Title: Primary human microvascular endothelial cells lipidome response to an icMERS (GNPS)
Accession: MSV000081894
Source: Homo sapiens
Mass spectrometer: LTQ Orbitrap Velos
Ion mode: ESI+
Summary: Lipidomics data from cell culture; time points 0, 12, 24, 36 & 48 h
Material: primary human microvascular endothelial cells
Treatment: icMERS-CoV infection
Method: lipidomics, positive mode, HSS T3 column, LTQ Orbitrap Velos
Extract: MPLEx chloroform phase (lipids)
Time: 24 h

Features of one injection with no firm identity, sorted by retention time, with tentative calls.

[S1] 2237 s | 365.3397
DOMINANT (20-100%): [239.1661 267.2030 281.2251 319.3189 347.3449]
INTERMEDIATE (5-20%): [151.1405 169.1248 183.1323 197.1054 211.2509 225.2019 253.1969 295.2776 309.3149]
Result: The ion is C24H45O2+. A better scan would help confirm this. Some main peaks are unassigned, so the spectrum may be mixed.

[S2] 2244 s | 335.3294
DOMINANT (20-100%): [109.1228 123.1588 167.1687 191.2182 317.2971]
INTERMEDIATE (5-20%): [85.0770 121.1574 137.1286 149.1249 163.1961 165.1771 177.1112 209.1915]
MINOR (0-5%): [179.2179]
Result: The ion is C23H43O+. A better scan would help confirm this. Some main peaks are unassigned, so the spectrum may be mixed.

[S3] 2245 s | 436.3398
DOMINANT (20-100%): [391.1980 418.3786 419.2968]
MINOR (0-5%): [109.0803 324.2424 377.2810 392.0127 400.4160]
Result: Tentative composition C26H46NO4+. A better scan would help confirm this. Some main peaks are unassigned, so the spectrum may be mixed.

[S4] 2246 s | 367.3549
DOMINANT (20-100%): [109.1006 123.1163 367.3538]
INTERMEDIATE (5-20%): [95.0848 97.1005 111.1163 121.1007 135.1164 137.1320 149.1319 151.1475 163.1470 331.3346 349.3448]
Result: Tentative composition C24H47O2+. A better scan would help confirm this.
Annotated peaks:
- 367.3538 C24H47O2+ (precursor)
- 349.3448 C24H45O+ (loss of H2O)
- 331.3346 C24H43+ (loss of 2 H2O)
- 163.1470 C12H19+
- 151.1475 C11H19+
- 149.1319 C11H17+
- 137.1320 C10H17+
- 135.1164 C10H15+
- 123.1163 C9H15+
- 121.1007 C9H13+
- 111.1163 C8H15+
- 109.1006 C8H13+
- 97.1005 C7H13+
- 95.0848 C7H11+

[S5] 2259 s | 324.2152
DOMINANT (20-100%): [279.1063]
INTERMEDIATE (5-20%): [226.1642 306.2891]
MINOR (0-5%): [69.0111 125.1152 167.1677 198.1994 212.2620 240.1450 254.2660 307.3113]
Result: Tentative composition C18H30NO4+.

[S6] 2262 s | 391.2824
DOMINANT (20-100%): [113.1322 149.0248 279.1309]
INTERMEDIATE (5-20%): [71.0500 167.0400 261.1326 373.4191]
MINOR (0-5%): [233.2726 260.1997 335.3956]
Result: Likely formula C24H38O4 ([M+H]+, ion C24H39O4+). Some main peaks are unassigned, so the spectrum may be mixed.

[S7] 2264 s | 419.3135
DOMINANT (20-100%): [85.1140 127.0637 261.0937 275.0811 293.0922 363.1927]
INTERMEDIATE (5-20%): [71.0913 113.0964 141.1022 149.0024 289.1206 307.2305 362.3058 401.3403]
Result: Tentative composition C26H43O4+. Some main peaks are unassigned, so the spectrum may be mixed.

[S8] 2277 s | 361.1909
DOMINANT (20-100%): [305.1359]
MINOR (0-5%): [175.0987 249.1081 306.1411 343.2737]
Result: Tentative composition C21H30O3P+. A better scan would help confirm this.

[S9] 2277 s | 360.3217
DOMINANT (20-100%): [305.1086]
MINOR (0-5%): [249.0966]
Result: The ion is C22H43NNaO+. This ion alone may not settle the call. Some main peaks are unassigned, so the spectrum may be mixed.

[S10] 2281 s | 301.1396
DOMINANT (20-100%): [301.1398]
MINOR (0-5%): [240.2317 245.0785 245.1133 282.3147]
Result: Likely formula C16H22O4 ([M+Na]+, ion C16H22NaO4+).

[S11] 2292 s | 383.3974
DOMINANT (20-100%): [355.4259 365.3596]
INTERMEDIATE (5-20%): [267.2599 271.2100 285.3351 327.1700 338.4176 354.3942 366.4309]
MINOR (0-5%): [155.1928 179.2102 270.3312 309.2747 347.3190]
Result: The ion is C24H51N2O+. A better scan would help confirm this. Some main peaks are unassigned, so the spectrum may be mixed.

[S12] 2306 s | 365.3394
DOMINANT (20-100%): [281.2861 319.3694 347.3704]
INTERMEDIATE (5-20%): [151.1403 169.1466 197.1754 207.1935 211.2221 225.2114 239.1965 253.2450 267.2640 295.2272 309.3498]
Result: The ion is C24H45O2+. A better scan would help confirm this. Some main peaks are unassigned, so the spectrum may be mixed.

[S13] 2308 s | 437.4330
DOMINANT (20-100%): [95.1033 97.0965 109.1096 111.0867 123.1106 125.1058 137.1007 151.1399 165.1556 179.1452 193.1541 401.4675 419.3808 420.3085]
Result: The ion is C29H57O2+. A better scan would help confirm this. Some main peaks are unassigned, so the spectrum may be mixed.

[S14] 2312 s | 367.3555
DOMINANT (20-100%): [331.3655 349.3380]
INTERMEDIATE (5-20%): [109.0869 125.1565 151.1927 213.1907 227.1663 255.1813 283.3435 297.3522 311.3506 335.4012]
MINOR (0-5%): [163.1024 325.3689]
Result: Tentative composition C24H47O2+. Some main peaks are unassigned, so the spectrum may be mixed.

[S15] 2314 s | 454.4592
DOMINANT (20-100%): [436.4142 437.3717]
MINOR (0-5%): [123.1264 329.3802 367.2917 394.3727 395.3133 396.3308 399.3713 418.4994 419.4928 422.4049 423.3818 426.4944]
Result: Tentative composition C29H60NO2+. A better scan would help confirm this. Some main peaks are unassigned, so the spectrum may be mixed.

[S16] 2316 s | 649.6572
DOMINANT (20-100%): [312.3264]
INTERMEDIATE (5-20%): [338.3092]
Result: The ion is C42H85N2O2+.

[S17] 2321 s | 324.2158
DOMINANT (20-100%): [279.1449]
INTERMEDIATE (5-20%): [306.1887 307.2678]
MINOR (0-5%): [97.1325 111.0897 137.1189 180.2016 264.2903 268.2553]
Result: Tentative composition C18H30NO4+.

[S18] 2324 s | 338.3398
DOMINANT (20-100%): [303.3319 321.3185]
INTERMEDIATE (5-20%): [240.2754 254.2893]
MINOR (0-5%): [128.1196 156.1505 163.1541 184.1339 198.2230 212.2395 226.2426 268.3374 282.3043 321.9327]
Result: The ion is C22H44NO+. A better scan would help confirm this. Some main peaks are unassigned, so the spectrum may be mixed.

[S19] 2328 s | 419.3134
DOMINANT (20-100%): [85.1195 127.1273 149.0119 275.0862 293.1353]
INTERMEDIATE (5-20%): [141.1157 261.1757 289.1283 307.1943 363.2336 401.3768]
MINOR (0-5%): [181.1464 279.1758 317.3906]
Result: The ion is C26H43O4+. A better scan would help confirm this. Some main peaks are unassigned, so the spectrum may be mixed.

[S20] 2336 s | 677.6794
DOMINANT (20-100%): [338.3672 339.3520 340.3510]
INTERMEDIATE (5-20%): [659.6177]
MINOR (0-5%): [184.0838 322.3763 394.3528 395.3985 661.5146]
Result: Tentative composition C44H87N2O2+. What was isolated is the M+2 isotope of that ion.

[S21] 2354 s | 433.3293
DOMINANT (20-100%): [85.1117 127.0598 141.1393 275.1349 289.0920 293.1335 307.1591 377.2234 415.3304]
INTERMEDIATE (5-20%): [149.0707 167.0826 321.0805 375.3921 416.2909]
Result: Tentative composition C27H45O4+. A better scan would help confirm this. Some main peaks are unassigned, so the spectrum may be mixed.

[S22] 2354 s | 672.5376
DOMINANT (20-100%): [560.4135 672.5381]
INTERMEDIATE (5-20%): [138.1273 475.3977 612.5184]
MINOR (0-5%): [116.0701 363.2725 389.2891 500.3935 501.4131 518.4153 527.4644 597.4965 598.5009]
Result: Tentative composition C38H74NO8+. A better scan would help confirm this.
Annotated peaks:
- 672.5381 C38H74NO8+ (precursor)
- 612.5184 C36H70NO6+ (loss of C2H4O2)
- 598.5009 C35H68NO6+ (loss of C3H6O2)
- 560.4135 C30H58NO8+ (loss of C8H16)
- 527.4644 C32H63O5+ (loss of C6H11NO3)
- 501.4131 C29H57O6+ (loss of C9H17NO2)
- 500.3935 C28H54NO6+ (loss of C10H20O2)
- 475.3977 C27H55O6+ (loss of C11H19NO2)
- 389.2891 C21H41O6+
- 363.2725 C19H39O6+
- 138.1273 C9H16N+
- 116.0701 C5H10NO2+

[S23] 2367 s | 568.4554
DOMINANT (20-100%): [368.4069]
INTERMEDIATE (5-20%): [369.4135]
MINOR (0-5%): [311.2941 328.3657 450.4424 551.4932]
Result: The ion is C33H62NO6+. A better scan would help confirm this.

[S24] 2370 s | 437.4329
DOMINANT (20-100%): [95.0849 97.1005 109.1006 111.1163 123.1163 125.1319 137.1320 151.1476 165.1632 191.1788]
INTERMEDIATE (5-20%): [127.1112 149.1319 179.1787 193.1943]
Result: Likely formula C29H56O2 ([M+H]+, ion C29H57O2+).
Annotated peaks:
- 193.1943 C14H25+
- 191.1788 C14H23+
- 179.1787 C13H23+
- 165.1632 C12H21+
- 151.1476 C11H19+
- 149.1319 C11H17+
- 137.1320 C10H17+
- 127.1112 C8H15O+
- 125.1319 C9H17+
- 123.1163 C9H15+
- 111.1163 C8H15+
- 109.1006 C8H13+
- 97.1005 C7H13+
- 95.0849 C7H11+

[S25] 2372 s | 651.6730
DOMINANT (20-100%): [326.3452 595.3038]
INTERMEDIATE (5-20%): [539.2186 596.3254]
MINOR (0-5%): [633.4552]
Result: The ion is C42H87N2O2+. A better scan would help confirm this. Some main peaks are unassigned, so the spectrum may be mixed.

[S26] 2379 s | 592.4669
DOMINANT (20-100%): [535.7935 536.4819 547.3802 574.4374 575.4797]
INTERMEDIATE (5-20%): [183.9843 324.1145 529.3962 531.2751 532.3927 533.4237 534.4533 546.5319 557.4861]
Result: The ion is C32H67NO6P+. A better scan would help confirm this.

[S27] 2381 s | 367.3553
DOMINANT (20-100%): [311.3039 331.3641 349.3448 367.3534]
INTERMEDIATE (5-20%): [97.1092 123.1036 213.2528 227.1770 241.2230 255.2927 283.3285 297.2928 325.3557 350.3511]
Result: Probably FA 24:1, C24H46O2, as [M+H]+.
Annotated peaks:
- 367.3534 C24H47O2+ (precursor)
- 349.3448 C24H45O+ (loss of H2O)

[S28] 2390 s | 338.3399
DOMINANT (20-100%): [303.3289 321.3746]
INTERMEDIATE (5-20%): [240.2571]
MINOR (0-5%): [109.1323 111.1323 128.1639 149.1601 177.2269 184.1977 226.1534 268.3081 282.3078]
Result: The ion is C22H44NO+. A better scan would help confirm this. Some main peaks are unassigned, so the spectrum may be mixed.

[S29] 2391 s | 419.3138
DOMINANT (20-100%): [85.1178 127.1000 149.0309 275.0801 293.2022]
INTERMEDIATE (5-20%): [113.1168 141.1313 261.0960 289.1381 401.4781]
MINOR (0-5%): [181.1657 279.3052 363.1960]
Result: The ion is C26H43O4+. A better scan would help confirm this. Some main peaks are unassigned, so the spectrum may be mixed.
